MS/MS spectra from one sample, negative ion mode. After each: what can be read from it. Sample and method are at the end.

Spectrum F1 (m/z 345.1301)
74.0247 , 0.92 <C2H4NO2-> / 118.0510 , 0.48 <C4H8NO3-> / 202.0788 , 0.36 / 257.1145 , 1.00 <C11H17N2O5- (loss of C3H4O3)> / 301.1410 , 0.75 <C13H21N2O6- (loss of CO2)> / 345.1296 , 0.55 <C14H21N2O8- (precursor)>
Result: C14H21N2O8-; most likely C14H22N2O8 as [M-H]-. No structure assigned. Likely class: Carboxylic acids and derivatives. Confidence 0.81.
Chance of each structure for C14H22N2O8 [M-H]-: 22% COC1C(=NCC(=O)O)CC(O)(CO)CC1=NC(C(=O)O)C(C)O | 78% none of these

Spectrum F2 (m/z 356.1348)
126.0561 , 0.46 <C6H8NO2-> / 187.0639 , 0.18 <C11H9NO2-•> / 202.0877 , 1.00 / 244.0827 , 0.21 <C10H14NO6-> / 246.1135 , 0.22 <C14H16NO3-> / 356.1358 , 0.41 <C16H22NO8- (precursor)>
Result: Best ion formula, uncertain: C16H22NO8-. This scan alone may not settle the call. Confidence 0.87.

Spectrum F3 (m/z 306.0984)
202.0877 , 0.23 / 204.0667 , 0.18 <C11H10NO3-> / 244.0981 , 1.00 <C14H14NO3- (loss of CH2O3)> / 306.0999 , 0.12 <C15H16NO6- (precursor)>
Result: C15H16NO6-; most likely C15H17NO6 as [M-H]-. No structure assigned. Confidence 0.84.
